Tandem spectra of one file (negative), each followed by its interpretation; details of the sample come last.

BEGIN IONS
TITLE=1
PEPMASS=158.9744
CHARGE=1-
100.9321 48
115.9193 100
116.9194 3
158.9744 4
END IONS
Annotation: Reads as inorganic or metal-containing ion. tR 2084 s. Energy setting: 21.5.

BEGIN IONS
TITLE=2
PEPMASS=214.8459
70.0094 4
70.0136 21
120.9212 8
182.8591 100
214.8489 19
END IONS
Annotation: Reads as inorganic or metal-containing ion. The spectrum may be mixed. tR 2083 s. Energy setting: 21.5.

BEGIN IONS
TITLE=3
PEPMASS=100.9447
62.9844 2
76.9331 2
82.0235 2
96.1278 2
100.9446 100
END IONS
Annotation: Reads as inorganic or metal-containing ion. This scan alone may not settle the call. The spectrum may be mixed. tR 2084 s. Energy setting: 21.5.

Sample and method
Organism or sample type: Solanum lycopersicum
Mass spectrometer: Thermo Q Exactive Plus Orbitrap
This injection: method: C30 reversed phase, negative mode; material: roots; treatment: hypoxia (48 h waterlogging); extract: isopropanol/chloroform/methanol lipid extraction; strain: Moneymaker
Data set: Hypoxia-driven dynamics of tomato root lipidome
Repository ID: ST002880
